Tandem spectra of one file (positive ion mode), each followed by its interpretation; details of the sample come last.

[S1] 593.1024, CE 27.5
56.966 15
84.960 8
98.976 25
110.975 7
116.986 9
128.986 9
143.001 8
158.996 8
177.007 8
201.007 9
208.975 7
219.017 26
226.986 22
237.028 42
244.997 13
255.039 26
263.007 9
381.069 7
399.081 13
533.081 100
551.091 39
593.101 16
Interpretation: Mass differences fit C2H2O to 551.091, C2H4O2 to 533.081.

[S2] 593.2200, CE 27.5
91.055 1 C7H7+
95.011 1 C3H4NaO2+
96.019 1
105.071 1 C8H9+
112.014 1
113.021 1 C3H6NaO3+
133.065 1 C9H9O+
137.060 1 C8H9O2+
157.048 1 C5H10NaO4+
185.042 3 C6H10NaO5+
189.053 1 C9H10NaO3+
193.086 1 C11H13O3+
201.037 2 C6H10NaO6+
203.052 5 C6H12NaO6+
211.097 1 C11H15O4+
219.063 3 C10H12NaO4+
234.086 15 C11H15NaO4+•
235.093 5
381.116 1 C16H22NaO9+
383.146 7 C20H24NaO6+
413.155 1
593.220 100 precursor
Interpretation: [M+Na]+ of C27H38O13; a weak lead is Rourinoside, COc1cc(C(OC2OC(CO)C(O)C(O)C2O)C(CO)Oc2c(OC)cc(CCCO)cc2OC)ccc1O or something close to it. Estimated probability 0.52.
Ranked candidates for C27H38O13 [M+Na]+: Rourinoside, COc1cc(C(OC2OC(CO)C(O)C(O)C2O)C(CO)Oc2c(OC)cc(CCCO)cc2OC)ccc1O 0.42 | other 0.58

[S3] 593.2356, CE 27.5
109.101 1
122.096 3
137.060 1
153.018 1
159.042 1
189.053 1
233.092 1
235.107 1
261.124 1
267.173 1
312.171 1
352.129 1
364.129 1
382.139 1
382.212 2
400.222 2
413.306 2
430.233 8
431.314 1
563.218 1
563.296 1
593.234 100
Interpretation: By mass alone: 122.096 C8H12N+, 109.101 C8H13+.

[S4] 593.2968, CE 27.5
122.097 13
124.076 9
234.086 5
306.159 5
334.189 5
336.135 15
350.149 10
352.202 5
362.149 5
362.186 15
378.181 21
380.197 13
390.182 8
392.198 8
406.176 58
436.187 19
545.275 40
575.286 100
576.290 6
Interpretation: Mass differences fit H2O to 575.286. By mass alone: 124.076 C7H10NO+, 122.097 C8H12N+. Tentative formulas, best first: C32H41N4O7+ (94% of fragment height).

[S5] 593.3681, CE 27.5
69.071 16 C5H9+
81.071 12 C6H9+
85.029 28 C4H5O2+
93.070 12 C7H9+
95.086 18 C7H11+
105.070 15 C8H9+
107.086 12 C8H11+
109.102 12 C8H13+
119.086 16 C9H11+
133.101 11 C10H13+
145.101 10 C11H13+
173.096 11 C12H13O+
201.127 10 C14H17O+
285.185 11 C19H25O2+
286.192 36 C19H26O2+•
301.179 25 C19H25O3+
395.294 14 C27H39O2+
411.288 26
413.304 100 C27H41O3+
429.299 11 C27H41O4+
431.315 50 C27H43O4+
438.202 10
Interpretation: Likely formula C33H52O9 ([M+H]+, ion C33H53O9+). Estimated probability 0.74.

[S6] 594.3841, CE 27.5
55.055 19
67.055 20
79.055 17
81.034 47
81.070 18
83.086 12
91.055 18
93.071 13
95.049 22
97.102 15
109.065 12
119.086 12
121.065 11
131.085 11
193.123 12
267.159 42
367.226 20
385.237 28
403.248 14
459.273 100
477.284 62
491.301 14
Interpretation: By mass alone: 131.085 C10H11+, 121.065 C8H9O+, 119.086 C9H11+, 109.065 C7H9O+, 97.102 C7H13+, 95.049 C6H7O+, 93.071 C7H9+, 91.055 C7H7+, 83.086 C6H11+, 81.070 C6H9+, 81.034 C5H5O+, 79.055 C6H7+, 67.055 C5H7+. Commonly read as 91.055 (benzyl or tropylium), though other structures fit.

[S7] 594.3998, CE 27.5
55.055 34 C4H7+
67.055 69 C5H7+
69.071 38 C5H9+
79.055 64 C6H7+
81.034 57 C5H5O+
81.071 76 C6H9+
91.055 85 C7H7+
93.070 52 C7H9+
95.050 29 C6H7O+
95.086 37 C7H11+
97.065 36 C6H9O+
105.070 100 C8H9+
119.086 51 C9H11+
131.086 31 C10H11+
133.101 48 C10H13+
149.096 29 C10H13O+
193.122 29 C12H17O2+
211.132 36
275.200 87 C18H27O2+
285.169 54 C15H25O5+
349.237 32 C21H33O4+
559.363 66 C33H51O7+
Interpretation: Likely formula C33H52O8 ([M+NH4]+, ion C33H56NO8+). Estimated probability 0.77.

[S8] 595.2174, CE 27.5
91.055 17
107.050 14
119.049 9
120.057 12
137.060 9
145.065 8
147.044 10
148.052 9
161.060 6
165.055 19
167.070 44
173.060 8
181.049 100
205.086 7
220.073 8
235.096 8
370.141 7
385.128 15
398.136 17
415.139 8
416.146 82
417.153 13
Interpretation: Tentative formulas, best first: C32H35O11+ (100% of fragment height). Top candidate: [M+H]+ of C32H34O11. If C32H35O11+: fragment formulas: 417.153 C22H25O8+, 415.139 C22H23O8+, 385.128 C21H21O7+, 235.096 C13H15O4+, 205.086 C12H13O3+, 181.049 C9H9O4+, 173.060 C11H9O2+, 167.070 C9H11O3+, 165.055 C9H9O3+, 161.060 C10H9O2+, 147.044 C9H7O2+, 145.065 C10H9O+, 137.060 C8H9O2+, 119.049 C8H7O+, 107.050 C7H7O+, 91.055 C7H7+.

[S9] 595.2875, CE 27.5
55.055 11 C4H7+
57.034 6 C3H5O+
67.055 37 C5H7+
69.071 8 C5H9+
70.034 6
79.055 16 C6H7+
81.034 10 C5H5O+
81.071 29 C6H9+
91.055 9 C7H7+
93.070 23 C7H9+
95.086 22 C7H11+
98.984 30 H4O4P+
107.086 10 C8H11+
109.029 7 C6H5O2+
109.101 9 C8H13+
119.085 6 C9H11+
121.101 9 C9H13+
261.036 7
261.220 5
335.217 5
335.257 100 C21H35O3+
336.262 5
Interpretation: A weak lead: LPI 18:3, C27H47O12P, [M+H]+. Estimated probability 0.64.

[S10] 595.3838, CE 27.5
67.055 5 C5H7+
69.070 4 C5H9+
79.055 7 C6H7+
81.070 36 C6H9+
91.055 5 C7H7+
93.070 6 C7H9+
95.086 11 C7H11+
99.081 25 C6H11O+
105.070 9 C8H9+
107.086 7 C8H11+
109.101 8 C8H13+
119.086 5 C9H11+
133.101 6 C10H13+
145.101 4 C11H13+
147.117 5 C11H15+
157.101 4 C12H13+
167.070 7 C9H11O3+
175.111 9 C12H15O+
181.049 6 C9H9O4+
397.310 8 C27H41O2+
415.319 8
433.331 100 C27H45O4+
Interpretation: Likely formula C33H54O9 ([M+H]+, ion C33H55O9+). Estimated probability 0.83.

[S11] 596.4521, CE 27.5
67.055 65 C5H7+
71.050 16 C4H7O+
79.055 26 C6H7+
81.071 79 C6H9+
91.055 22 C7H7+
93.070 24 C7H9+
109.102 12 C8H13+
147.872 13
301.199 13
335.259 40 C21H35O3+
503.372 100 C31H51O5+
550.293 14
561.416 35 C34H57O6+
Interpretation: Likely formula C34H58O7 ([M+NH4]+, ion C34H62NO7+). Estimated probability 0.87.

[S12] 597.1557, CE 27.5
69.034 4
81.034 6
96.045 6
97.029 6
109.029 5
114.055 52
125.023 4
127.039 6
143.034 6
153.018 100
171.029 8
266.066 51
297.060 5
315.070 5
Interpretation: Tentative formulas, best first: C25H29N2O15+ (100% of fragment height). If C25H29N2O15+: fragment formulas: 315.070 C13H15O9+, 297.060 C13H13O8+, 266.066 C12H12NO6+, 171.029 C7H7O5+, 153.018 C7H5O4+, 143.034 C6H7O4+, 127.039 C6H7O3+, 125.023 C6H5O3+, 114.055 C5H8NO2+, 109.029 C6H5O2+, 97.029 C5H5O2+, 96.045 C5H6NO+, 81.034 C5H5O+, 69.034 C4H5O+.

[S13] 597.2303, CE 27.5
175.036 11 C8H8NaO3+
188.045 1 C9H9NaO3+•
202.061 1
204.075 2 C10H13NaO3+•
217.084 1 C11H14NaO3+
219.063 2 C10H12NaO4+
352.129 1
385.126 4 C19H22NaO7+
399.141 5 C20H24NaO7+
401.157 1 C20H26NaO7+
413.160 1 C23H25O7+
549.211 1 C29H34NaO9+
597.230 100 precursor
Interpretation: [M+Na]+ of C30H38O11; a weak lead is COc1cc(C(O)C(CO)Oc2ccc(C(O)C(CO)Oc3ccc(CCCO)cc3OC)cc2OC)ccc1O or something close to it. Estimated probability 0.51.
Ranked candidates for C30H38O11 [M+Na]+: COc1cc(C(O)C(CO)Oc2ccc(C(O)C(CO)Oc3ccc(CCCO)cc3OC)cc2OC)ccc1O 0.33 | other 0.67

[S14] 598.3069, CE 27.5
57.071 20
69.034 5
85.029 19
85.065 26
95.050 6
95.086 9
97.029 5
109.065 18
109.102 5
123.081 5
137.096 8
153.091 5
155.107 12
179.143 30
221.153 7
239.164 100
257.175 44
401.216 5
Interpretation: Tentative formulas, best first: C26H48NO14+ (91% of fragment height). Top candidate: [M+NH4]+ of C26H44O14. If C26H48NO14+: main product ions: 401.216 C20H33O8+, 257.175 C14H25O4+, 239.164 C14H23O3+, 221.153 C14H21O2+, 179.143 C12H19O+, 155.107 C9H15O2+, 153.091 C9H13O2+, 137.096 C9H13O+, 123.081 C8H11O+, 109.102 C8H13+, 109.065 C7H9O+, 97.029 C5H5O2+, 95.086 C7H11+, 95.050 C6H7O+, 85.065 C5H9O+, 85.029 C4H5O2+, 69.034 C4H5O+, 57.071 C4H9+.

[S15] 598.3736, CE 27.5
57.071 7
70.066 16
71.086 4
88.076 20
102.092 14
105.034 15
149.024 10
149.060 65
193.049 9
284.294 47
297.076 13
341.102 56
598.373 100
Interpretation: Tentative formulas, best first: C35H52NO7+ (85% of fragment height). If C35H52NO7+: fragments: 341.102 C19H17O6+, 297.076 C17H13O5+, 284.294 C18H38NO+, 193.049 C10H9O4+, 149.060 C9H9O2+, 149.024 C8H5O3+, 105.034 C7H5O+, 102.092 C5H12NO+, 88.076 C4H10NO+, 71.086 C5H11+, 70.066 C4H8N+, 57.071 C4H9+.

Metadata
Source given for the study: Stachyurus yunnanensis
Acquired on: Q Exactive
Project: Reference metabolome of Stachyurus yunnanensis, several tissues, redundant spectra removed
